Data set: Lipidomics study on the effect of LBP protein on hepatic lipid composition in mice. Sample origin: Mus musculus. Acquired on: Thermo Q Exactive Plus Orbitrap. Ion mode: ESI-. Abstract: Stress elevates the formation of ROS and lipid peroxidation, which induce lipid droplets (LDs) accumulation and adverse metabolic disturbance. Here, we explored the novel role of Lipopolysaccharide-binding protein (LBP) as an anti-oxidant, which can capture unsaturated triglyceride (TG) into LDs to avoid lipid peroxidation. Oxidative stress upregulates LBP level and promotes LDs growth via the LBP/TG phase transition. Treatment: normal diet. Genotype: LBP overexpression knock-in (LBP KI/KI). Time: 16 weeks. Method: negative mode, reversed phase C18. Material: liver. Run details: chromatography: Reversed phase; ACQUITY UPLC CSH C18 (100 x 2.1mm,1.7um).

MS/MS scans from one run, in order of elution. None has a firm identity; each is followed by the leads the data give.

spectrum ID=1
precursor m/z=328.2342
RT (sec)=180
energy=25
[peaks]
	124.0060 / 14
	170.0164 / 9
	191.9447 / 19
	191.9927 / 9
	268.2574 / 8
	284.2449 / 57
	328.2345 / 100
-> Composition C22H31O2-; not identified further. The selected precursor is its M+1 isotope peak.

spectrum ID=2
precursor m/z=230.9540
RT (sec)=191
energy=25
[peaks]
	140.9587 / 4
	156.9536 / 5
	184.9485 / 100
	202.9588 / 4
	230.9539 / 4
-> Likely inorganic or metal-containing ion. Estimated probability 0.80.

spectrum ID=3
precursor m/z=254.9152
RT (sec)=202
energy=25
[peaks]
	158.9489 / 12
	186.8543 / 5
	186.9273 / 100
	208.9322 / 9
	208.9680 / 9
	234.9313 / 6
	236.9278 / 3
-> Likely inorganic or metal-containing ion. Estimated probability 0.80. The spectrum may be mixed.

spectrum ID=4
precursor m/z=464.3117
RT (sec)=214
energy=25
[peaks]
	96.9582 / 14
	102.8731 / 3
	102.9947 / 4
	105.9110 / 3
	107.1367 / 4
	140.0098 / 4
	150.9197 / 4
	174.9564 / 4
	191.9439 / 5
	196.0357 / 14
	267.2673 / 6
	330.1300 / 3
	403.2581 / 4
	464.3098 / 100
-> Composition C23H47NO6P-; not identified further. This scan alone may not settle the call.

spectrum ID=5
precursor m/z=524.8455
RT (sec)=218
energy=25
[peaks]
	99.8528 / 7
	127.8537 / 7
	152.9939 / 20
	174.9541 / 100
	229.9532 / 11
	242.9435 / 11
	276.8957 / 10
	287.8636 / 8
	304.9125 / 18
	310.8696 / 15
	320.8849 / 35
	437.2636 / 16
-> Likely inorganic or metal-containing ion. Estimated probability 0.80.

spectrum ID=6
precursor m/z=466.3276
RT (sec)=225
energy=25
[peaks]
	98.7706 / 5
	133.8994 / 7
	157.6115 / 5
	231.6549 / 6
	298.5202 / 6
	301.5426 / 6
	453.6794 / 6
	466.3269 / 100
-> Composition C23H49NO6P-; not identified further. This scan alone may not settle the call.

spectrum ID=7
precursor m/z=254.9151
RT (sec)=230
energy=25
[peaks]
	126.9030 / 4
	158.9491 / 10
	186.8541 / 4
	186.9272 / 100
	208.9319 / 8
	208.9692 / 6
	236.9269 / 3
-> Likely inorganic or metal-containing ion. Estimated probability 0.80. The spectrum may be mixed.

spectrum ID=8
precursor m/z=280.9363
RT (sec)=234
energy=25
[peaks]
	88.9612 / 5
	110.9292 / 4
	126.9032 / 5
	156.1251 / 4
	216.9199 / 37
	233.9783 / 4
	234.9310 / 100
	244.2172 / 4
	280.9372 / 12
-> Likely inorganic or metal-containing ion. Estimated probability 0.80. The spectrum may be mixed.
